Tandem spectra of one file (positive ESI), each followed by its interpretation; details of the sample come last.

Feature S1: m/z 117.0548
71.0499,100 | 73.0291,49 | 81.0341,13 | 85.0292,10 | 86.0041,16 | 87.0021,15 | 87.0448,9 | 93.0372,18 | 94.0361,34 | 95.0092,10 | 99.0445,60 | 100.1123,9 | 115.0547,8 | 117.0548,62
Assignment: Neutral losses: H2O to 99.0445, 2 H2O to 81.0341, CH2O2 to 71.0499. Peaks explained: 99.0445 C5H7O2+, 71.0499 C4H7O+. C5H9O3+; most likely C5H8O3 as [M+H]+. No structure assigned. (p = 0.73). RT 43 s.

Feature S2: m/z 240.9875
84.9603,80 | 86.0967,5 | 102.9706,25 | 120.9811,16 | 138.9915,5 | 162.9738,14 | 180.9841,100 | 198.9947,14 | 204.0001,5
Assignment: Likely inorganic or metal-containing ion. (p = 0.80). RT 44 s.

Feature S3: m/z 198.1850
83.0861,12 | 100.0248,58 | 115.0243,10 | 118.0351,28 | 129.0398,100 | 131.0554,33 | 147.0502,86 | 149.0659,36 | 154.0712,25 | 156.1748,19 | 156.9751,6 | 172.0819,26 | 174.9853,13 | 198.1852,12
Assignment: Neutral losses: C2H2O to 156.1748. The ion is C12H24NO+. This scan alone may not settle the call. Much of the strong signal is not assigned to this ion. RT 46 s.

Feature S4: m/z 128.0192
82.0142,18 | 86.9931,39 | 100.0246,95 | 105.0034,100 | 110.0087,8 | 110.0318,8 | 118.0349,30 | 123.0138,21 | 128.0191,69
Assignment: Likely magnesium adduct ion: MgC3H6NO3+. (p = 0.73). RT 46 s.

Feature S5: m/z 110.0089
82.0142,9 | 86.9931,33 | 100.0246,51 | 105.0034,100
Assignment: Likely magnesium adduct ion: MgC3H4NO2+. (p = 0.96). RT 47 s.

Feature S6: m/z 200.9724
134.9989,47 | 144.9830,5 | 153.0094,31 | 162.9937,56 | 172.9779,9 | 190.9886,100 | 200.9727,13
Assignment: Likely calcium adduct ion: CaC8H3NO3+. (p = 0.88). RT 47 s.

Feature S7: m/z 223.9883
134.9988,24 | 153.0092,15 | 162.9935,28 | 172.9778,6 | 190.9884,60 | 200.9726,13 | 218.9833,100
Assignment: Likely metal adduct ion. (p = 0.58). RT 48 s.

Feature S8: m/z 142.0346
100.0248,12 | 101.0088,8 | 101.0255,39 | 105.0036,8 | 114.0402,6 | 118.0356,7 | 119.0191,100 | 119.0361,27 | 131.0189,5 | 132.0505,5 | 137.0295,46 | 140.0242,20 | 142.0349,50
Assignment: Likely magnesium adduct ion: MgC4H8NO3+. (p = 0.71). RT 48 s.

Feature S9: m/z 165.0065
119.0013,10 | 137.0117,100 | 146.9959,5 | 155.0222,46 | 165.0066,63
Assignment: Likely calcium adduct ion: CaC3H9O5+. (p = 0.66). RT 49 s.

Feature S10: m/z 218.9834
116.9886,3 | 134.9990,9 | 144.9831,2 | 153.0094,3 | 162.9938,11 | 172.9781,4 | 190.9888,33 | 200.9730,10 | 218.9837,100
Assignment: Neutral losses: H2O to 200.9730, CO to 190.9888, CH2O2 to 172.9781. Ion formula probably C7H4N2NaO3S+. The call may need more than this one scan. (p = 0.69). RT 50 s.

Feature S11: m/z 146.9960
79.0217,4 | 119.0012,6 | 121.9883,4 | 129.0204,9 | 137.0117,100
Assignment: Likely metal adduct ion. (p = 0.58). RT 50 s.

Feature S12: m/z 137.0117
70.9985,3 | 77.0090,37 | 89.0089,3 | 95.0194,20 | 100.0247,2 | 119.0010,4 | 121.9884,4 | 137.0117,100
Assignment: Likely magnesium adduct ion: MgC2H9O3S+. (p = 0.73). RT 50 s.

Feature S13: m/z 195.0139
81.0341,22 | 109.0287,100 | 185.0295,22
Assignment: Ranked ion formulas (unconfirmed): C6H11O3S2+ 0.21. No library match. RT 51 s.

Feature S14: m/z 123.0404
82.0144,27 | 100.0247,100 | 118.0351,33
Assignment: Likely magnesium adduct ion: MgC4H7N2O+. (p = 0.89). RT 51 s.

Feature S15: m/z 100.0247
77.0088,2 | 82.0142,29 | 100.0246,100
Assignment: Likely magnesium adduct ion: MgC2H6NO2+. (p = 0.55). RT 52 s.

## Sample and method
Listed for the study as a whole: Fungi, Bacteria, Eukaryota
Preparation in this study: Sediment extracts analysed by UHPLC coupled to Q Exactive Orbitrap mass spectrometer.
Sample: method: UHPLC Q Exactive Orbitrap; material: ocean sediment
Title: Ocean Sediments
Keywords: Ocean sediments, marine metabolites
MassIVE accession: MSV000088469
